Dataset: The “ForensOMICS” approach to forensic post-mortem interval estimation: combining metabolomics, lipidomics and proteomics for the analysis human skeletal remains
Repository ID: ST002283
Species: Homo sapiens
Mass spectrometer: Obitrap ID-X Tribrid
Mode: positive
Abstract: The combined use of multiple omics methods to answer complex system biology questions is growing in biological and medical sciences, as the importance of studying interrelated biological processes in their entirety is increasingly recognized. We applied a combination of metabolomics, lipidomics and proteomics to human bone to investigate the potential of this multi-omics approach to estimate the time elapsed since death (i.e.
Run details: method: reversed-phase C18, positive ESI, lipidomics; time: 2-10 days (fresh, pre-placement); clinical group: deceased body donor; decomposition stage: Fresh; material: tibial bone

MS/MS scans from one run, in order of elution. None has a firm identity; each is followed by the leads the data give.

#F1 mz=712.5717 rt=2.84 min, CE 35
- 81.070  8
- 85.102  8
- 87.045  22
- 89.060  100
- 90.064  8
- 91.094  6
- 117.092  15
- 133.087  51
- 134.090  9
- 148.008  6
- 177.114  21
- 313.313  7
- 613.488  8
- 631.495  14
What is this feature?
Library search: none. No confident formula. Small ions: 89.060 C4H9O2+, 87.045 C4H7O2+, 85.102 C6H13+, 81.070 C6H9+. Often a marker: 89.060 (polyethylene glycol unit); isomers are possible. The spectrum may be mixed.

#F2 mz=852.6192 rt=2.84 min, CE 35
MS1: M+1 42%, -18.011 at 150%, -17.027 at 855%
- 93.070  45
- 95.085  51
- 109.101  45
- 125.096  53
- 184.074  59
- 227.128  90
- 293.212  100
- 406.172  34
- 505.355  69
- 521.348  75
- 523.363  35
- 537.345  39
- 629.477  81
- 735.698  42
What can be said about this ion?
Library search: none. No confident formula. Small ions: 125.096 C8H13O+, 109.101 C8H13+, 95.085 C7H11+, 93.070 C7H9+.

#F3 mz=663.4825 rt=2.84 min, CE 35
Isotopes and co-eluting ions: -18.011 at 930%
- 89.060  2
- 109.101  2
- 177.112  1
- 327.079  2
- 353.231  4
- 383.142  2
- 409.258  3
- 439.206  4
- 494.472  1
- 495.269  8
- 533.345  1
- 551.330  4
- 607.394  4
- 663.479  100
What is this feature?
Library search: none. No confident formula. Small ions: 109.101 C8H13+, 89.060 C4H9O2+. Often a marker: 89.060 (polyethylene glycol unit); isomers are possible.

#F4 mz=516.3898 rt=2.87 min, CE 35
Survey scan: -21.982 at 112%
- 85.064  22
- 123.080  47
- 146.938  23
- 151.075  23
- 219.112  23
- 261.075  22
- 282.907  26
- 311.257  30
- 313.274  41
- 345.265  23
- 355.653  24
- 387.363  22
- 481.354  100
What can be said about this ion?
Tentative composition C28H54NO7+.
Peaks: m/z 85.064 C5H9O+ | m/z 123.080 C8H11O+ | m/z 151.075 C9H11O2+ | m/z 311.257 C19H35O3+ | m/z 313.274 C19H37O3+ | m/z 345.265 C19H37O5+ | m/z 387.363 C27H47O+ | m/z 481.354 C28H49O6+ loss of H2O + NH3

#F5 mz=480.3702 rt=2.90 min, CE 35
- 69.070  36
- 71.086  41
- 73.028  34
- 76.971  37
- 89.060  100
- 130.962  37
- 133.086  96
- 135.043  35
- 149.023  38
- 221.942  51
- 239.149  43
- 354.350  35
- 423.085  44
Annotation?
Tentative composition C28H50NO5+. A better scan would help confirm this. The spectrum may be mixed.
Peaks: m/z 69.070 C5H9+ | m/z 71.086 C5H11+ | m/z 73.028 C3H5O2+ | m/z 149.023 C8H5O3+

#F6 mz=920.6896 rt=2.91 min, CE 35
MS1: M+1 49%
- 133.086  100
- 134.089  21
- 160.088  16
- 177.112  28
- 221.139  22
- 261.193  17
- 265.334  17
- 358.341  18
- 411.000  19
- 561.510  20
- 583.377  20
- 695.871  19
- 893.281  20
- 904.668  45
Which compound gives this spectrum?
Tentative composition C46H98NO16+. A better scan would help confirm this.

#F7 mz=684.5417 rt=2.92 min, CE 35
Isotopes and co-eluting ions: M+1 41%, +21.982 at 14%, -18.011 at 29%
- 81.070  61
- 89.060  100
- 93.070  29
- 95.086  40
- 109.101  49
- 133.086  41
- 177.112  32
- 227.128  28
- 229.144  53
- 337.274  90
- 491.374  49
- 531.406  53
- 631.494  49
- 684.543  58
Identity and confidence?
Tentative composition C39H74NO8+.
Peaks: m/z 81.070 C6H9+ | m/z 93.070 C7H9+ | m/z 95.086 C7H11+ | m/z 109.101 C8H13+ | m/z 227.128 C12H19O4+ | m/z 229.144 C12H21O4+ | m/z 337.274 C21H37O3+ | m/z 631.494 C39H67O6+ loss of 2 H2O + NH3 | m/z 684.543 precursor

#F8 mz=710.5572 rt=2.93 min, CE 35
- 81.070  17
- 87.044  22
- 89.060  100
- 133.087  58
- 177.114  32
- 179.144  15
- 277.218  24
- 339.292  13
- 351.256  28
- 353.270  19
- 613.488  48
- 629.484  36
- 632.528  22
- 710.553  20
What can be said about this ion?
Tentative composition C41H76NO8+. A better scan would help confirm this. The spectrum may be mixed.
Peaks: m/z 81.070 C6H9+ | m/z 87.044 C4H7O2+ | m/z 339.292 C24H37N+• | m/z 351.256 C24H33NO+• | m/z 353.270 C21H37O4+ | m/z 710.553 precursor

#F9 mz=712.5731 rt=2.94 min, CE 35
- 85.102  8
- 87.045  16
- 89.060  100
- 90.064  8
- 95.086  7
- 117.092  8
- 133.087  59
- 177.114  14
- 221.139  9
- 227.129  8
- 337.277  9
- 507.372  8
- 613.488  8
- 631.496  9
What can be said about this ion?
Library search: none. No confident formula. Small ions: 117.092 C6H13O2+, 95.086 C7H11+, 89.060 C4H9O2+, 87.045 C4H7O2+, 85.102 C6H13+. Often a marker: 89.060 (polyethylene glycol unit); isomers are possible. The spectrum may be mixed.

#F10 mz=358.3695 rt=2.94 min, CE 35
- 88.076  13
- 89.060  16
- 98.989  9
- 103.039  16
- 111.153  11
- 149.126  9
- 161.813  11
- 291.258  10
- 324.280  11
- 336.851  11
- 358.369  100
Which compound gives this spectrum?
Tentative composition C22H48NO2+. A better scan would help confirm this.

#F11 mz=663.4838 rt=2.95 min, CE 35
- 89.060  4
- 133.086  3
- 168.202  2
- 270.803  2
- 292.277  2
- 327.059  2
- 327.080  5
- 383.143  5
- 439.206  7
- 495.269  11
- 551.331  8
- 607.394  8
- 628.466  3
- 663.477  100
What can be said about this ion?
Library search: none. No confident formula. Small ions: 89.060 C4H9O2+. Often a marker: 89.060 (polyethylene glycol unit); isomers are possible.

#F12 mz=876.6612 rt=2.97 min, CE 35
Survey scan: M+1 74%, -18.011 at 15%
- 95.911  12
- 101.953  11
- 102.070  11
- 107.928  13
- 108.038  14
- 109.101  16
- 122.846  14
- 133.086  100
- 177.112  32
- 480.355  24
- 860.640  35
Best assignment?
The ion is C44H94NO15+. A better scan would help confirm this.
Peaks: m/z 109.101 C8H13+ | m/z 177.112 C8H17O4+ | m/z 480.355 C24H50NO8+

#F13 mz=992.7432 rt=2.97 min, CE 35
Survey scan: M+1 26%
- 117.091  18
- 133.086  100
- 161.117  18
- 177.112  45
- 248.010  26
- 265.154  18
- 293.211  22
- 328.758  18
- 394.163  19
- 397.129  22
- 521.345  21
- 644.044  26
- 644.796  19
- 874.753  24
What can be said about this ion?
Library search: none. No confident formula. Small ions: 161.117 C8H17O3+, 117.091 C6H13O2+.

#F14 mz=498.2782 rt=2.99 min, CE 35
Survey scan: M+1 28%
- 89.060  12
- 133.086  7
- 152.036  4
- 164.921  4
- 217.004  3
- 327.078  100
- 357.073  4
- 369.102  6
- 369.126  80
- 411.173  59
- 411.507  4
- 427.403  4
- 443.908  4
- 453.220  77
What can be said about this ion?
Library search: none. Tentative formulas, best first: C29H41NO4P+, score 0.13. Losses from the precursor: C2H7N to 453.220. Small ions: 89.060 C4H9O2+.

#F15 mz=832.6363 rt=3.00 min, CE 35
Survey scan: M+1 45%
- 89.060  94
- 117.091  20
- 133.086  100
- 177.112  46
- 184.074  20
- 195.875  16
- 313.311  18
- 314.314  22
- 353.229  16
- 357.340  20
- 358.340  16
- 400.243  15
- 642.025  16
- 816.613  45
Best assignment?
Tentative composition C42H90NO14+.
Peaks: m/z 89.060 C4H9O2+ | m/z 117.091 C6H13O2+ | m/z 177.112 C8H17O4+ | m/z 184.074 C9H12O4+• | m/z 313.311 C20H41O2+ | m/z 357.340 C25H43N+•

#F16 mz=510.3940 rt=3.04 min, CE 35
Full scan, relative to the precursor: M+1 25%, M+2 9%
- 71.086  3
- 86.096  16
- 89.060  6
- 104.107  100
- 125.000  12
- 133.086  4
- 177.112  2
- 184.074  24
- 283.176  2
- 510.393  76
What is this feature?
Likely the lipid LPC O-18:0 (C26H56NO6P, [M+H]+).
Peaks: m/z 86.096 C5H12N+ | m/z 104.107 C5H14NO+ | m/z 125.000 C2H6O4P+ | m/z 184.074 C5H15NO4P+ | m/z 510.393 precursor

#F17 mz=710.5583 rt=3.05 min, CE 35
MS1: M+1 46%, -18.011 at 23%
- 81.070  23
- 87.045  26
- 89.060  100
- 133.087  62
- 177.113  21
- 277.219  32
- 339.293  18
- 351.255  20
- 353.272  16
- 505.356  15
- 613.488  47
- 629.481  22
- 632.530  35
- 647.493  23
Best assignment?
Tentative composition C41H76NO8+. A better scan would help confirm this.

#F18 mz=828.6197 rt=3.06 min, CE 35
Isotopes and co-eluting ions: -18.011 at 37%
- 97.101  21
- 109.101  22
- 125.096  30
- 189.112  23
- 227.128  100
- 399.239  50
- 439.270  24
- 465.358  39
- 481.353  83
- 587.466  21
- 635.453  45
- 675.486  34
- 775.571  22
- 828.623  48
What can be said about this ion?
Tentative composition C46H86NO11+.
Peaks: m/z 97.101 C7H13+ | m/z 109.101 C8H13+ | m/z 125.096 C8H13O+ | m/z 189.112 C9H17O4+ | m/z 227.128 C12H19O4+ | m/z 399.239 C21H35O7+ | m/z 439.270 C24H39O7+ | m/z 465.358 C28H49O5+ | m/z 481.353 C28H49O6+ | m/z 775.571 C46H79O9+ loss of 2 H2O + NH3 | m/z 828.623 precursor

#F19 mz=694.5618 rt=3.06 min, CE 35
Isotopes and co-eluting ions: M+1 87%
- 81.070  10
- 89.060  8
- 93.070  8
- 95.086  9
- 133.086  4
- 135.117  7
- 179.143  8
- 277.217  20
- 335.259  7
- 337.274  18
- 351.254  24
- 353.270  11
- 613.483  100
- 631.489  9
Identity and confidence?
Tentative composition C41H76NO7+.
Peaks: m/z 81.070 C6H9+ | m/z 93.070 C7H9+ | m/z 95.086 C7H11+ | m/z 179.143 C12H19O+ | m/z 277.217 C18H29O2+ | m/z 335.259 C21H35O3+ | m/z 337.274 C21H37O3+ | m/z 351.254 C21H35O4+ | m/z 353.270 C21H37O4+ | m/z 613.483 C39H65O5+ loss of C2H11NO2

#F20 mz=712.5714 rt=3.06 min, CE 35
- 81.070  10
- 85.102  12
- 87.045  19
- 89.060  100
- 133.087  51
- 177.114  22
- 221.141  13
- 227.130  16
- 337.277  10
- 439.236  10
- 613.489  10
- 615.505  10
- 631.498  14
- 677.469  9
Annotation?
Tentative composition C41H78NO8+. A better scan would help confirm this. The spectrum may be mixed.
Peaks: m/z 81.070 C6H9+ | m/z 85.102 C6H13+ | m/z 87.045 C4H7O2+ | m/z 227.130 C15H17NO+•

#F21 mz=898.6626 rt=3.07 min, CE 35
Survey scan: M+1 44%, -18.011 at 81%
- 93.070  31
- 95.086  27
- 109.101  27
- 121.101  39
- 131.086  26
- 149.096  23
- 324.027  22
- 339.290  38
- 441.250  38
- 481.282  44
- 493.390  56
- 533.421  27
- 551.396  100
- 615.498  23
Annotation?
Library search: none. No confident formula. Small ions: 149.096 C10H13O+, 131.086 C10H11+, 109.101 C8H13+, 95.086 C7H11+, 93.070 C7H9+.

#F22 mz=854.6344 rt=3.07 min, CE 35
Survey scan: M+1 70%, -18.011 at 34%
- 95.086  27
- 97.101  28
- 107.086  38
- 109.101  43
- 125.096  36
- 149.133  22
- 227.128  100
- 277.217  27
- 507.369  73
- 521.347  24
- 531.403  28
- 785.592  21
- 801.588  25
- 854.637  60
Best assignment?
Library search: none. No confident formula. Small ions: 149.133 C11H17+, 125.096 C8H13O+, 109.101 C8H13+, 107.086 C8H11+, 97.101 C7H13+, 95.086 C7H11+.

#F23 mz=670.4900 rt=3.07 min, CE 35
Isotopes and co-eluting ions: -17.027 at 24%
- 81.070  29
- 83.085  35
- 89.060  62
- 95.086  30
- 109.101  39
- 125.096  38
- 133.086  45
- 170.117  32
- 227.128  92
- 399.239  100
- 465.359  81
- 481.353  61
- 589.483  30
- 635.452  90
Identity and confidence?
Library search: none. No confident formula. Losses from the precursor: H2O + NH3 to 635.452. Small ions: 125.096 C8H13O+, 109.101 C8H13+, 95.086 C7H11+, 89.060 C4H9O2+, 83.085 C6H11+, 81.070 C6H9+. Often a marker: 89.060 (polyethylene glycol unit); isomers are possible.

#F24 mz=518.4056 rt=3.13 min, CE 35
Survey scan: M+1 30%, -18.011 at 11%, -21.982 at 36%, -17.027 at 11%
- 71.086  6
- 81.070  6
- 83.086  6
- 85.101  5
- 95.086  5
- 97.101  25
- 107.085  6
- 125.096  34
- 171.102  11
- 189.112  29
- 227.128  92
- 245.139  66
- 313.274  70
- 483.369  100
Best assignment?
Tentative composition C28H56NO7+.
Peaks: m/z 71.086 C5H11+ | m/z 81.070 C6H9+ | m/z 83.086 C6H11+ | m/z 85.101 C6H13+ | m/z 95.086 C7H11+ | m/z 97.101 C7H13+ | m/z 107.085 C8H11+ | m/z 125.096 C8H13O+ | m/z 171.102 C9H15O3+ | m/z 189.112 C9H17O4+ | m/z 227.128 C12H19O4+ | m/z 245.139 C12H21O5+ | m/z 313.274 C19H37O3+ | m/z 483.369 C28H51O6+ loss of H2O + NH3

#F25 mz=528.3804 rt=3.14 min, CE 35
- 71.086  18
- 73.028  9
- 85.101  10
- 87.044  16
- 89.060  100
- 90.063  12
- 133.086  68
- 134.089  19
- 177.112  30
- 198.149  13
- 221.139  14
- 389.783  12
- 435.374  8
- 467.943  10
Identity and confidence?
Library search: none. No confident formula. Small ions: 89.060 C4H9O2+, 87.044 C4H7O2+, 85.101 C6H13+, 73.028 C3H5O2+, 71.086 C5H11+. Often a marker: 89.060 (polyethylene glycol unit); isomers are possible.

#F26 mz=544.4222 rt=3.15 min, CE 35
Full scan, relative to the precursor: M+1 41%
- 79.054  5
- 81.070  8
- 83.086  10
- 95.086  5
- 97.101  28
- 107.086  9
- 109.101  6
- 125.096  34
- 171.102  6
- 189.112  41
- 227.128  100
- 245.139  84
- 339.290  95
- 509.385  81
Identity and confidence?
Tentative composition C30H58NO7+.
Peaks: m/z 79.054 C6H7+ | m/z 81.070 C6H9+ | m/z 83.086 C6H11+ | m/z 95.086 C7H11+ | m/z 97.101 C7H13+ | m/z 107.086 C8H11+ | m/z 109.101 C8H13+ | m/z 125.096 C8H13O+ | m/z 171.102 C9H15O3+ | m/z 189.112 C9H17O4+ | m/z 227.128 C12H19O4+ | m/z 245.139 C12H21O5+ | m/z 339.290 C21H39O3+ | m/z 509.385 C30H53O6+ loss of H2O + NH3

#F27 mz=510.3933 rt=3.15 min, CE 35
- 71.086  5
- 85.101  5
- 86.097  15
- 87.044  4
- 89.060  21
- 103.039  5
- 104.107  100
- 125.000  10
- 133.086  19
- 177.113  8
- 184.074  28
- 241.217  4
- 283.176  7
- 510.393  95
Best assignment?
C26H57NO6P+; most likely C26H56NO6P as [M+H]+. No structure assigned. The spectrum may be mixed.
Peaks: m/z 71.086 C5H11+ | m/z 85.101 C6H13+ | m/z 86.097 C5H12N+ | m/z 87.044 C4H7O2+ | m/z 103.039 C4H7O3+ | m/z 104.107 C5H14NO+ | m/z 125.000 C2H6O4P+ | m/z 184.074 C5H15NO4P+ | m/z 241.217 C15H29O2+ | m/z 510.393 precursor

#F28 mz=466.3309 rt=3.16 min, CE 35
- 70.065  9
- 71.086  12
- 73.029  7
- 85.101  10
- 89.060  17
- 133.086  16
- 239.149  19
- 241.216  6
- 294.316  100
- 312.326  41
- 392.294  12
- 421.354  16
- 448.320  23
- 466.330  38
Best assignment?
C23H49NO6P+; most likely C23H48NO6P as [M+H]+. No structure assigned. The spectrum may be mixed.
Candidates for C23H48NO6P [M+H]+, with the chance of each: CCCCCCCCC=CCCCCCCCCNCCOP(=O)(O)OCC(O)CO (in silico) 0.11 | CCCCCCCCC=CCCCCCCCCC(CN)OP(=O)(O)OCC(O)CO 0.06 | other 0.83
Peaks: m/z 70.065 C4H8N+ | m/z 71.086 C5H11+ | m/z 73.029 C3H5O2+ | m/z 85.101 C6H13+ | m/z 241.216 C15H29O2+ | m/z 294.316 C20H40N+ | m/z 312.326 C20H42NO+ | m/z 392.294 C20H43NO4P+ loss of C3H6O2 | m/z 448.320 C23H47NO5P+ loss of H2O | m/z 466.330 precursor

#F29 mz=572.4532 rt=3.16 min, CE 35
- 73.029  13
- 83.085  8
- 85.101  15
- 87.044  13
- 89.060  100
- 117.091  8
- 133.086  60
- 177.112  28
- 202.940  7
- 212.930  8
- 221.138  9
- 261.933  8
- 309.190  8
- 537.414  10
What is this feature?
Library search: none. Tentative formulas, best first: C32H62NO7+, score 0.90. If C32H62NO7+: peaks explained: 537.414 C32H57O6+, 309.190 C14H29O7+, 117.091 C6H13O2+, 87.044 C4H7O2+, 85.101 C6H13+, 83.085 C6H11+, 73.029 C3H5O2+. The spectrum may be mixed.
